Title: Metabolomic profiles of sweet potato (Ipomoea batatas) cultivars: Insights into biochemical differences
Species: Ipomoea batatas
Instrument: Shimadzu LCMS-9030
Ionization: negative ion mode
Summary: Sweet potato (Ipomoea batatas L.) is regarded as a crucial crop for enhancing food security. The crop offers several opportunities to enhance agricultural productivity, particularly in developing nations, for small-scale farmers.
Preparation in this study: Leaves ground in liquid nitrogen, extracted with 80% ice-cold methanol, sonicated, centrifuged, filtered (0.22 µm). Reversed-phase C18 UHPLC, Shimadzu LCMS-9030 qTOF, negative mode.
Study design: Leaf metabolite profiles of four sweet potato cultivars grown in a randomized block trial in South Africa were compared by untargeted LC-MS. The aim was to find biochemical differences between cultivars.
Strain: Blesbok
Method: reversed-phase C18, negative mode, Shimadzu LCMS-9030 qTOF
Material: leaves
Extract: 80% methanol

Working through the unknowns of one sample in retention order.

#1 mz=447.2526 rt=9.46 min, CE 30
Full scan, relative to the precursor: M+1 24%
279.2319 100 C18H31O2-
280.5898 5
Best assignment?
[M-H]- of C22H41O7P; a weak lead is CCCCCC=CCC=CCCCCCCCC(=O)OCC(O)COP(=O)(O)OC or something close to it. A better scan would help confirm this.
Ranked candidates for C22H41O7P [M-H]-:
CCCCCC=CCC=CCCCCCCCC(=O)OCC(O)COP(=O)(O)OC, p=0.51
CCCCCC=CCC=CCCCCCCCC(=O)OC(CO)COP(=O)(O)OC (in silico), p=0.05
something else, p=0.44

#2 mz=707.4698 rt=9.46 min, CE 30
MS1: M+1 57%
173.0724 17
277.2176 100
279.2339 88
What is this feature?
Best ion formula, uncertain: C40H68O8P-. A better scan would help confirm this.

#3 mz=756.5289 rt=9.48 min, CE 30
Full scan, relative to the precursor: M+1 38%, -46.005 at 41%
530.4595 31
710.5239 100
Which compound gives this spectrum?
Best ion formula, uncertain: C41H74NO11-.

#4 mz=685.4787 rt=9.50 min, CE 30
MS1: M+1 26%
255.2319 70 C16H31O2-
279.2324 100 C18H31O2-
Identity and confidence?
C38H70O8P-; most likely C38H71O8P as [M-H]-. No structure assigned. Class: Glycerophospholipids.
Ranked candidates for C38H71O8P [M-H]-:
CCCCCC=CCC=CCCCCCCCC(=O)OC(COC(=O)CCCCCCCCCCCCCCC)COP(=O)(O)OC, p=0.30
CCCCCC=CCC=CCCCCCCCC(=O)OCC(COP(=O)(O)OC)OC(=O)CCCCCCCCCCCCCCC (in silico), p=0.04
something else, p=0.66

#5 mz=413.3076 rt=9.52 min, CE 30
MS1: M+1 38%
118.0419 31 C8H6O-•
145.0286 75 C9H5O2-
413.3068 100 C27H41O3- (precursor)
Best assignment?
C27H41O3-; most likely C27H42O3 as [M-H]-. No structure assigned. Class: Cinnamic acids and derivatives.
Ranked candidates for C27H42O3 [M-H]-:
[(Z)-octadec-9-enyl] (E)-3-(4-hydroxyphenyl)prop-2-enoate, CCCCCCCCC=CCCCCCCCCOC(=O)C=Cc1ccc(O)cc1, p=0.13
something else, p=0.87

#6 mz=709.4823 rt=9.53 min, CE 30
279.2322 100 C18H31O2-
281.2489 16 C18H33O2-
Identity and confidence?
C40H70O8P-; most likely C40H71O8P as [M-H]-. No structure assigned. Class: Glycerophospholipids.
Ranked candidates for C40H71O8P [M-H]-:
CCC=CCC=CCC=CCCCCCCCC(=O)OC(COC(=O)CCCCCCCC=CCCCCCCCC)COP(=O)(O)OC, p=0.25
CCC=CCC=CCC=CCCCCCCCCCC(=O)OC(COC(=O)CCCCCCCC=CCCCCCC)COP(=O)(O)OC, p=0.07
CCCCC=CCC=CCCCCCCCC(=O)OCC(COP(=O)(O)OCC)OC(=O)CCCCCCCC=CCC=CCCCCC, p=0.06
CCCC=CCC=CCCCCCCCC(=O)OCC(COP(=O)(O)OCCC)OC(=O)CCCCCCCC=CCC=CCCCCC, p=0.04
something else, p=0.58

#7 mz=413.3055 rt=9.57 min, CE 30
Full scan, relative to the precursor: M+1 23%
117.0354 12 C8H5O-
118.0418 16 C8H6O-•
119.0493 14 C8H7O-
145.0289 44 C9H5O2-
163.0415 8
413.3059 100 C27H41O3- (precursor)
What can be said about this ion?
[M-H]- of C27H42O3; a weak lead is [(Z)-octadec-9-enyl] (E)-3-(4-hydroxyphenyl)prop-2-enoate, CCCCCCCCC=CCCCCCCCCOC(=O)C=Cc1ccc(O)cc1 or something close to it. Class: Cinnamic acids and derivatives.
Ranked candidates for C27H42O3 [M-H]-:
[(Z)-octadec-9-enyl] (E)-3-(4-hydroxyphenyl)prop-2-enoate, CCCCCCCCC=CCCCCCCCCOC(=O)C=Cc1ccc(O)cc1, p=0.63
something else, p=0.37

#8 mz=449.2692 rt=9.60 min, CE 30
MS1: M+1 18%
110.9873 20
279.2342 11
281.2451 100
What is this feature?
The ion is C22H42O7P-. A better scan would help confirm this.

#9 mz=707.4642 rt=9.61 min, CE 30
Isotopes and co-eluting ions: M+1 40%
277.2180 100 C18H29O2-
279.2314 50
390.7356 6
707.4674 37 C40H68O8P- (precursor)
What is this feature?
Likely CCC=CCC=CCC=CCCCCCCCC(=O)OC(COC(=O)CCCCCCCC=CCC=CCCCCC)COP(=O)(O)OC or a close isomer (C40H69O8P, [M-H]-). Class: Glycerophospholipids. A better scan would help confirm this.
Ranked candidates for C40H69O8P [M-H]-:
CCC=CCC=CCC=CCCCCCCCC(=O)OC(COC(=O)CCCCCCCC=CCC=CCCCCC)COP(=O)(O)OC, p=0.21
CCC=CCC=CCC=CCCCCCCCC(=O)OC(COC(=O)CCCCCCCC=CCC=CCCCC)COP(=O)(O)OCC, p=0.03
something else, p=0.76

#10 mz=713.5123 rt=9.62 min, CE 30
279.2326 100 C18H31O2-
283.2629 25 C18H35O2-
Identity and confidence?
[M-H]- of PA 37:2, C40H75O8P.

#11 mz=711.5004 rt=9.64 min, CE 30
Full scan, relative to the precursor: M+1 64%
277.2177 100 C18H29O2-
279.2300 65
281.2472 53 C18H33O2-
283.2624 57
Which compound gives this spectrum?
[M-H]- of C40H73O8P; a weak lead is CCC=CCC=CCC=CCCCCCCCC(=O)OC(COC(=O)CCCCCCCCCCCCCCCCC)COP(=O)(O)OC or something close to it.
Ranked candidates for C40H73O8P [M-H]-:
CCC=CCC=CCC=CCCCCCCCC(=O)OC(COC(=O)CCCCCCCCCCCCCCCCC)COP(=O)(O)OC, p=0.51
something else, p=0.49

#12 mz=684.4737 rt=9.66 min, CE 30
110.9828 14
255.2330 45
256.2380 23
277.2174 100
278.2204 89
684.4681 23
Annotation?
Probably PA 35:3, C38H69O8P, as [M-H]-. The selected precursor is its M+1 isotope peak.

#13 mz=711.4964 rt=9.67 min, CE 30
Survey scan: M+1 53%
172.7329 15
277.2163 100 C18H29O2-
279.2333 40 C18H31O2-
What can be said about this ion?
C40H72O8P-; most likely C40H73O8P as [M-H]-. No structure assigned. Class: Glycerophospholipids. A better scan would help confirm this.
Ranked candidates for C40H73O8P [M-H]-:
CCC=CCC=CCC=CCCCCCCCC(=O)OC(COC(=O)CCCCCCCCCCCCCCCCC)COP(=O)(O)OC, p=0.30
something else, p=0.70

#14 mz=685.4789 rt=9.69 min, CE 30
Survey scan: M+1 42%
255.2324 45 C16H31O2-
277.2180 13 C18H29O2-
279.2327 100 C18H31O2-
Best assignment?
CCCCCC=CCC=CCCCCCCCC(=O)OC(COC(=O)CCCCCCCCCCCCCCC)COP(=O)(O)OC or a close isomer (C38H71O8P, [M-H]-). Class: Glycerophospholipids.
Ranked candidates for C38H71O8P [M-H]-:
CCCCCC=CCC=CCCCCCCCC(=O)OC(COC(=O)CCCCCCCCCCCCCCC)COP(=O)(O)OC, p=0.16
CCCCCCCC=CCCCCCCCC(=O)OCC(COP(=O)(O)OC)OC(=O)CCCCCCCC=CCCCCCCC, p=0.05
CCCCCCC=CCC=CCCCCCCCC(=O)OC(COC(=O)CCCCCCCCCCCCCC)COP(=O)(O)OC, p=0.04
CCCCCC=CCC=CCCCCCCCC(=O)OCC(COP(=O)(O)OC)OC(=O)CCCCCCCCCCCCCCC (in silico), p=0.03
something else, p=0.72

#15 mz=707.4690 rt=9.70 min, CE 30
277.2182 100 C18H29O2-
279.2352 53
Annotation?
C40H68O8P-; most likely C40H69O8P as [M-H]-. No structure assigned. Class: Glycerophospholipids.
Ranked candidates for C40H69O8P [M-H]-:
CCCCCC=CCC=CCC=CCCCCC(=O)OCC(COP(=O)(O)OC)OC(=O)CCCCCCCC=CCC=CCCCCC (in silico), p=0.16
something else, p=0.84

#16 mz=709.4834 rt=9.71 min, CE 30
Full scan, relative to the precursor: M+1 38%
277.2153 16
279.2334 100 C18H31O2-
Best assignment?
C40H70O8P-; most likely C40H71O8P as [M-H]-. No structure assigned. Class: Glycerophospholipids. A better scan would help confirm this.
Ranked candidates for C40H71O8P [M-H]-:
CCCCCC=CCC=CCCCCCCCC(=O)OCC(COP(=O)(O)OC)OC(=O)CCCCCCCC=CCC=CCCCCC, p=0.23
CCCCC=CCC=CCCCCCCCC(=O)OCC(COP(=O)(O)OCC)OC(=O)CCCCCCCC=CCC=CCCCCC, p=0.11
CCCC=CCC=CCCCCCCCC(=O)OCC(COP(=O)(O)OCCC)OC(=O)CCCCCCCC=CCC=CCCCCC, p=0.04
something else, p=0.62
